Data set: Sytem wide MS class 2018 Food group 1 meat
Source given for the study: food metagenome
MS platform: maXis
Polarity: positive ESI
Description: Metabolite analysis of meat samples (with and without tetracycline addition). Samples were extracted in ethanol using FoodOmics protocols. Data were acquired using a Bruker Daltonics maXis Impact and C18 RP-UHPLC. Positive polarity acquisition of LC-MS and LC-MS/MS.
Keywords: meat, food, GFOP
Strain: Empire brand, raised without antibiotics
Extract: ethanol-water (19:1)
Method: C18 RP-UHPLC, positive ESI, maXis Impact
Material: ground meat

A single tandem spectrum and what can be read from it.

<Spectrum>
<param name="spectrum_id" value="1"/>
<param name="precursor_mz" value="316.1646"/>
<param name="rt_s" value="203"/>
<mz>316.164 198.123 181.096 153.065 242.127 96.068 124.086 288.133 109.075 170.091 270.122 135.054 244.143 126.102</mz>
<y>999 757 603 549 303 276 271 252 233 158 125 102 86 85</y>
<annotation>"C17H22N3O3+ precursor" "C9H16N3O2+" "C9H13N2O2+" "C7H9N2O2+" "C14H16N3O+ (C3H6O2 lost)" "" "C6H10N3+" "C15H18N3O3+ (C2H4 lost)" "C6H9N2+" "C7H12N3O2+" "C15H16N3O2+ (C2H6O lost)" "" "C14H18N3O+ (C3H4O2 lost)" "C6H12N3+"</annotation>
</Spectrum>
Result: Likely formula C17H21N3O3 ([M+H]+, ion C17H22N3O3+).
Candidates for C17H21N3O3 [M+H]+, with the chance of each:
0.23 CCOC(=O)C(Cc1cncn1C)NC(=O)Cc1ccccc1 (in silico)
0.77 not listed
